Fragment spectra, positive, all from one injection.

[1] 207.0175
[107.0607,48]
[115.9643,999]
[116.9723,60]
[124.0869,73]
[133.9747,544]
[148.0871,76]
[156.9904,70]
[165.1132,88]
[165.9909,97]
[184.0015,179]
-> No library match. No confident formula. RT 364 s.

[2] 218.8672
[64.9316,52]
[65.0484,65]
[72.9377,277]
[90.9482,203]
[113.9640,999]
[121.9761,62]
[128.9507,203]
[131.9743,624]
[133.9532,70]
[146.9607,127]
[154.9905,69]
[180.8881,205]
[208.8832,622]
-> Likely inorganic or metal-containing ion. RT 851 s.

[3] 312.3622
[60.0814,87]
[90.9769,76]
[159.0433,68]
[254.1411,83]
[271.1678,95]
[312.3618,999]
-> Tentative composition C21H46N+. RT 829 s.

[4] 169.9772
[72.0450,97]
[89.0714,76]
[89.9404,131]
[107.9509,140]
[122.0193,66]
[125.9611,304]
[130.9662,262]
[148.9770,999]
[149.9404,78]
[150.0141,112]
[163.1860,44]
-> Likely inorganic or metal-containing ion. RT 893 s.

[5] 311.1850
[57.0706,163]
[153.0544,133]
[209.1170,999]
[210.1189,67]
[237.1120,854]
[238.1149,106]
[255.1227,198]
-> C17H27O5+; most likely C17H26O5 as [M+H]+. No structure assigned. RT 623 s.
Fragment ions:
- 255.1227 C13H19O5+ loss of C4H8
- 237.1120 C13H17O4+ loss of C4H10O
- 209.1170 C12H17O3+ loss of C5H10O2
- 153.0544 C8H9O3+ loss of C9H18O2
- 57.0706 C4H9+

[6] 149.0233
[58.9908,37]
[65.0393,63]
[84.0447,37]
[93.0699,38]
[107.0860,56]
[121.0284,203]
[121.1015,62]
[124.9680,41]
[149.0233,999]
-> The ion is C8H5O3+. RT 634 s.

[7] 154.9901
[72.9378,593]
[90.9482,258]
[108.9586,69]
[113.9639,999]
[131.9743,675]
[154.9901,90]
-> Likely inorganic or metal-containing ion. RT 636 s.

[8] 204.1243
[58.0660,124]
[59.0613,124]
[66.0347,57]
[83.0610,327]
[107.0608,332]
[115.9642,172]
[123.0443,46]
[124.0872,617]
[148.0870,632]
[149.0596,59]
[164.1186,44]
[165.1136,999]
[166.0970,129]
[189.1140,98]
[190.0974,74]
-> Tentative composition C10H14N5+. RT 833 s.
Fragment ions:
- 165.1136 C8H13N4+ loss of C2HN
- 164.1186 C9H14N3+ loss of CN2
- 148.0870 C8H10N3+ loss of C2H4N2
- 124.0872 C6H10N3+ loss of C4H4N2
- 107.0608 C6H7N2+ loss of C4H7N3
- 83.0610 C4H7N2+ loss of C6H7N3
- 66.0347 C4H4N+ loss of C6H10N4
- 59.0613 C2H7N2+ loss of C8H7N3
- 58.0660 C3H8N+ loss of C7H6N4

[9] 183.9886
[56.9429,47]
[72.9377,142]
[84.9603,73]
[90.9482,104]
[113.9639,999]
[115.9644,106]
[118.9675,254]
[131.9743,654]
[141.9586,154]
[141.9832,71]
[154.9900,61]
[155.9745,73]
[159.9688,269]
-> Likely inorganic or metal-containing ion. RT 377 s.

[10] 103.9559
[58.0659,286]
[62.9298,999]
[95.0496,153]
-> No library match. No confident formula. RT 629 s.

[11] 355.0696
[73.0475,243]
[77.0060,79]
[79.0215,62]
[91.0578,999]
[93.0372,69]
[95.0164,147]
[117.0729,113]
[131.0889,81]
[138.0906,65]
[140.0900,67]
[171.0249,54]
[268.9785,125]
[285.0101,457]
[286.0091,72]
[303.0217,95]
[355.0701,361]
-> Likely siloxane background ion. RT 646 s.

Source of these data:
Organism listed for the study: Rattus norvegicus
Acquired on: Q Exactive
Method: wash method
Dataset: ONR Primary - Stool and Plasma
